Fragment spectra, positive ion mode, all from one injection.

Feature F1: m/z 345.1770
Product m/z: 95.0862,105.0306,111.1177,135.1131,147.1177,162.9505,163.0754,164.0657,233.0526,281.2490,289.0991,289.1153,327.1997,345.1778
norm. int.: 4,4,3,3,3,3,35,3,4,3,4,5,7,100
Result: Ion C19H25N2O4+, likely [M+H]+ of C19H24N2O4; structure open. A better scan would help confirm this. tR 5.8 min.
Peak assignments: 345.1778 = precursor; 289.1153 = C15H17N2O4+ (C4H8 lost); 163.0754 = C10H11O2+ (C9H14N2O2 lost); 147.1177 = C11H15+ (C8H10N2O4 lost); 135.1131 = C5H15N2O2+; 111.1177 = C8H15+; 105.0306 = C2H5N2O3+; 95.0862 = C7H11+

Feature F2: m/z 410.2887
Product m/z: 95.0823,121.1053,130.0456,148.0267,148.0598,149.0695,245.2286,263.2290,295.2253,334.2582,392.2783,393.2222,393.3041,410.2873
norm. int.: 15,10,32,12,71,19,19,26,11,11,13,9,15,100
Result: Composition C23H40NO5+; not identified further. tR 5.4 min.

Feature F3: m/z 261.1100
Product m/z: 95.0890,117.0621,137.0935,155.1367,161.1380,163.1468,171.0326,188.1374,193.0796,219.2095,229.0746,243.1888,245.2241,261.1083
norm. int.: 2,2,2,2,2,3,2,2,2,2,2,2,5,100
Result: Composition C13H18NaO4+; not identified further. Another ion of the same compound would help confirm this. tR 5.7 min.

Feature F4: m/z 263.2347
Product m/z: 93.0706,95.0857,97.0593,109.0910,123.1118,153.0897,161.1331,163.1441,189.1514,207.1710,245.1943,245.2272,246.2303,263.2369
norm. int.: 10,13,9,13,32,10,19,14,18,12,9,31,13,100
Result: Tentative composition C18H31O+. A better scan would help confirm this. tR 5.9 min.

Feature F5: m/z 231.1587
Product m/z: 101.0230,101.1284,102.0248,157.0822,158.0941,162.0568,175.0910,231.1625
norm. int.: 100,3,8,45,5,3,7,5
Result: [M+H]+ of C12H22O4; best candidate, uncertain: Dibutyl succinate, CCCCOC(=O)CCC(=O)OCCCC. A better scan would help confirm this. tR 5.7 min.
Peak assignments: 101.0230 = C4H5O3+ (C8H18O lost)
Ranked candidates for C12H22O4 [M+H]+: Dibutyl succinate, CCCCOC(=O)CCC(=O)OCCCC (0.69); Diisobutyl succinate, CC(C)COC(=O)CCC(=O)OCC(C)C (0.04); something else (0.27)

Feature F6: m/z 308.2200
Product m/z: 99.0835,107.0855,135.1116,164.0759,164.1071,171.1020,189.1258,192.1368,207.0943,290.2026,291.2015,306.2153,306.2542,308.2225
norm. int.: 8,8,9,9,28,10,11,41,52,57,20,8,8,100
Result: Tentative composition C18H30NO3+. A better scan would help confirm this. tR 5.7 min.

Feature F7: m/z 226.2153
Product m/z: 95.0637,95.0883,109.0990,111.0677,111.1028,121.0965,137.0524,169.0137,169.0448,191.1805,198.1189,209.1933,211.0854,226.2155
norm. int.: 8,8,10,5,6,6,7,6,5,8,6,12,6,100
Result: Composition C14H28NO+; not identified further. A better scan would help confirm this. tR 5.9 min.

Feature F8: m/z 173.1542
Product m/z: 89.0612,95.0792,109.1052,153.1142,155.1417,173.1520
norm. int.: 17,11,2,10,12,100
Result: Ion C10H21O2+, likely [M+H]+ of C10H20O2; structure open. tR 5.5 min.
Peak assignments: 173.1520 = precursor; 155.1417 = C10H19O+ (H2O lost)
Ranked candidates for C10H20O2 [M+H]+: Hexyl butyrate, CCCCCCOC(=O)CCC (0.25); Hexyl isobutyrate, CCCCCCOC(=O)C(C)C (0.05); something else (0.70)

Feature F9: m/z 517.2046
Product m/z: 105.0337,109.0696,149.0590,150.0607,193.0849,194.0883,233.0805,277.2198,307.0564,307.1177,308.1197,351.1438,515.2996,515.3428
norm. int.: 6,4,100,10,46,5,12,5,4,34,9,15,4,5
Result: Tentative composition C27H33O10+. Likely class: Benzene and substituted derivatives. A better scan would help confirm this. tR 5.8 min.
Peak assignments: 351.1438 = C18H23O7+ (C9H10O3 lost); 307.1177 = C16H19O6+; 233.0805 = C13H13O4+; 193.0849 = C11H13O3+; 149.0590 = C9H9O2+; 105.0337 = C7H5O+
Ranked candidates for C27H32O10 [M+H]+: O=C(CCCC(=O)OCCOCCOC(=O)c1ccccc1)OCCOCCOC(=O)c1ccccc1 (in silico) (0.12); CC(C)(C(=O)OCCOCCOC(=O)c1ccccc1)C(=O)OCCOCCOC(=O)c1ccccc1 (in silico) (0.03); something else (0.85)

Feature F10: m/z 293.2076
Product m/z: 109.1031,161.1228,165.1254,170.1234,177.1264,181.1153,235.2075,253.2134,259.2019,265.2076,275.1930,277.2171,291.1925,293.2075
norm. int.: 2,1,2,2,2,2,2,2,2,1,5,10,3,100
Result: Not annotated. tR 5.5 min.

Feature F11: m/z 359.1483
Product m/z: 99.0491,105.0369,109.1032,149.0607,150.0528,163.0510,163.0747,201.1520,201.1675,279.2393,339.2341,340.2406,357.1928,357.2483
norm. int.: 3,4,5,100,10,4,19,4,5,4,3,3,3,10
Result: Tentative composition C20H23O6+. tR 5.5 min.
Peak assignments: 163.0747 = C10H11O2+ (C10H12O4 lost); 149.0607 = C9H9O2+
Ranked candidates for C20H22O6 [M+H]+: Triethylene glycol dibenzoate, O=C(OCCOCCOCCOC(=O)c1ccccc1)c1ccccc1 (0.21); something else (0.79)

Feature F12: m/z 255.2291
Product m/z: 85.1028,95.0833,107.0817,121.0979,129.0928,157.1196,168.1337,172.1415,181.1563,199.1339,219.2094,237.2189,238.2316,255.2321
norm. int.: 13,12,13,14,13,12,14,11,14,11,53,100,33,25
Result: Tentative composition C16H31O2+. tR 5.9 min.
Peak assignments: 255.2321 = precursor; 237.2189 = C16H29O+ (H2O lost); 219.2094 = C16H27+ (2 H2O lost); 129.0928 = C7H13O2+ (C9H18 lost); 85.1028 = C6H13+ (C10H18O2 lost)

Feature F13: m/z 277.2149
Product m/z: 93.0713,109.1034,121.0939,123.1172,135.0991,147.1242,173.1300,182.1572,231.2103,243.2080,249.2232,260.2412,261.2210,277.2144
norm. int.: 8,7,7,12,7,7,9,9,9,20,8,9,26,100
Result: Tentative composition C18H29O2+. tR 5.4 min.

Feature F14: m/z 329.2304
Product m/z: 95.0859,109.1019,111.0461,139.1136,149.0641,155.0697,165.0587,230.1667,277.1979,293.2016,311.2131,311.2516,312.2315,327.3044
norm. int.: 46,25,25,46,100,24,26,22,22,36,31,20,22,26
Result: Tentative composition C18H33O5+. Another ion of the same compound would help confirm this. Some main peaks are unassigned, so the spectrum may be mixed. tR 5.5 min.

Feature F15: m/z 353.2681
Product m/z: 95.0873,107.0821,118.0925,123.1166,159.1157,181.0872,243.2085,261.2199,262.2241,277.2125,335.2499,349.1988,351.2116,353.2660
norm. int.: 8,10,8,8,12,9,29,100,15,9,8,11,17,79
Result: Ion C21H37O4+, likely [M+H]+ of C21H36O4; structure open. tR 5.5 min.
Peak assignments: 353.2660 = precursor; 261.2199 = C18H29O+ (C3H8O3 lost); 243.2085 = C18H27+ (C3H10O4 lost); 181.0872 = C10H13O3+ (C11H24O lost); 159.1157 = C12H15+ (C9H22O4 lost); 123.1166 = C9H15+; 95.0873 = C7H11+

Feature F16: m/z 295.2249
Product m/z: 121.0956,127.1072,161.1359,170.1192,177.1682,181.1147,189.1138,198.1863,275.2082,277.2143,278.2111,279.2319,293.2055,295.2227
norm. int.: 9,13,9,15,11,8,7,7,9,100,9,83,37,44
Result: Tentative composition C18H31O3+. tR 5.8 min.

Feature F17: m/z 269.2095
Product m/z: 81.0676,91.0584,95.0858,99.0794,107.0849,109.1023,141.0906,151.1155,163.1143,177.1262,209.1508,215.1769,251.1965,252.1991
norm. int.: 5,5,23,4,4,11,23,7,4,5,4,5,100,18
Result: Tentative composition C16H29O3+. tR 5.7 min.

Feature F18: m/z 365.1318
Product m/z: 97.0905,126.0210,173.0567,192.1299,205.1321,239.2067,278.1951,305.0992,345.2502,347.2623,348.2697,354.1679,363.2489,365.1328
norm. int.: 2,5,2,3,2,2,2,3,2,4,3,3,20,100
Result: Tentative composition C20H22NaO5+. Another ion of the same compound would help confirm this. tR 5.9 min.

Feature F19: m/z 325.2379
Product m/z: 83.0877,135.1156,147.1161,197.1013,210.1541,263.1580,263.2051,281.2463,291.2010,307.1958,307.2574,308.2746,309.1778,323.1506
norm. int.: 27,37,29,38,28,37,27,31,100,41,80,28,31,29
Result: Tentative composition C19H33O4+. The call may need more than this one scan. Some main peaks are unassigned, so the spectrum may be mixed. tR 5.4 min.

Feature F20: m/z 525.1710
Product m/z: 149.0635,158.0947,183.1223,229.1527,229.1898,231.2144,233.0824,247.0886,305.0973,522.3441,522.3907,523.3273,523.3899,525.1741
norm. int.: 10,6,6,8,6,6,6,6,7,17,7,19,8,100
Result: Composition C26H30NaO10+; not identified further. Another ion of the same compound would help confirm this. tR 5.6 min.

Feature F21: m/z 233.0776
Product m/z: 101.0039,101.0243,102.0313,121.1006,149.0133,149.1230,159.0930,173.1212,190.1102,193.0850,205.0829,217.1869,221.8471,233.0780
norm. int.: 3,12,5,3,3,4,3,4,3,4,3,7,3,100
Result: Tentative composition C11H14NaO4+. Another ion of the same compound would help confirm this. tR 5.6 min.

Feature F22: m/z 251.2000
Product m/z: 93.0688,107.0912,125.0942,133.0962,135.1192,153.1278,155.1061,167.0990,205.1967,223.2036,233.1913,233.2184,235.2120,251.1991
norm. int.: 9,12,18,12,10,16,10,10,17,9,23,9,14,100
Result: Tentative composition C16H27O2+. tR 5.7 min.

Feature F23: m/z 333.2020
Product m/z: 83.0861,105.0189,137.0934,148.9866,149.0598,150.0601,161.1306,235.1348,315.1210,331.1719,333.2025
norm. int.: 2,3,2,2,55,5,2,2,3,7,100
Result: Tentative composition C20H29O4+. A better scan would help confirm this. tR 5.8 min.
Peak assignments: 333.2025 = precursor; 149.0598 = C9H9O2+ (C11H20O2 lost); 105.0189 = C3H5O4+

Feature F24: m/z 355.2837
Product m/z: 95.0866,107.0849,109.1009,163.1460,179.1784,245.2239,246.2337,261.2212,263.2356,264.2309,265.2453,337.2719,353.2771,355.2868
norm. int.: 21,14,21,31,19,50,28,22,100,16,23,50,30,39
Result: Probably MG 18:2, C21H38O4, as [M+H]+. tR 5.7 min.
Peak assignments: 355.2868 = precursor; 337.2719 = C21H37O3+ (H2O lost); 263.2356 = C18H31O+ (C3H8O3 lost); 261.2212 = C18H29O+ (C3H10O3 lost); 245.2239 = C18H29+ (C3H10O4 lost); 179.1784 = C13H23+ (C8H16O4 lost); 109.1009 = C8H13+; 107.0849 = C8H11+; 95.0866 = C7H11+

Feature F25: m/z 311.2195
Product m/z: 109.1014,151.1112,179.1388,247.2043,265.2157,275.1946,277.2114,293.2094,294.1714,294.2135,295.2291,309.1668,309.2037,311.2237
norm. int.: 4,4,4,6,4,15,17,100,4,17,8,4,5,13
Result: Ion C18H31O4+, likely [M+H]+ of C18H30O4; structure open. tR 5.6 min.
Peak assignments: 311.2237 = precursor; 293.2094 = C18H29O3+ (H2O lost); 247.2043 = C17H27O+ (CH2O2 + H2O lost)

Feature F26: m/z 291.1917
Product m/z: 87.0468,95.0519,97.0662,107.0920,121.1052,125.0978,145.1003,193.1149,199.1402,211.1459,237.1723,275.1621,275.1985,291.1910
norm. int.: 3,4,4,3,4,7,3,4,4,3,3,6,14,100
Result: Low-mass fragments fit 125.0978 C8H13O+. tR 5.8 min.

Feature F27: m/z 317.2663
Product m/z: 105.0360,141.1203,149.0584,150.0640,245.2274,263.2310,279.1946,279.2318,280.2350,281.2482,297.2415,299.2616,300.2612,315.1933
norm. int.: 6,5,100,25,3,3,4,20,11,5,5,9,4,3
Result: Composition C18H37O4+; not identified further. A better scan would help confirm this. tR 5.6 min.

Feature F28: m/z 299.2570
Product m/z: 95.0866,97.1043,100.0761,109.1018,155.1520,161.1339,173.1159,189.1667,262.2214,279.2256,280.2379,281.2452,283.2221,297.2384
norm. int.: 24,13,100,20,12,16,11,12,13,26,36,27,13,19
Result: Composition C18H35O3+; not identified further. A better scan would help confirm this. Some main peaks are unassigned, so the spectrum may be mixed. tR 5.6 min.

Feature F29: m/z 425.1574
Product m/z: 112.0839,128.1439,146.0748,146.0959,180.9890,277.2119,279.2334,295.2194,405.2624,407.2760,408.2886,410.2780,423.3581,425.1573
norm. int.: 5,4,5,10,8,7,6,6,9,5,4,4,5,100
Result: Tentative composition C22H26NaO7+. Another ion of the same compound would help confirm this. tR 5.4 min.

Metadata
Organism or sample type: Homo sapiens
Instrument: maXis
Treatment: decomposition of donor body outdoors
Material: skin swab
Extract: 80% methanol
Clinical group: deceased
Method: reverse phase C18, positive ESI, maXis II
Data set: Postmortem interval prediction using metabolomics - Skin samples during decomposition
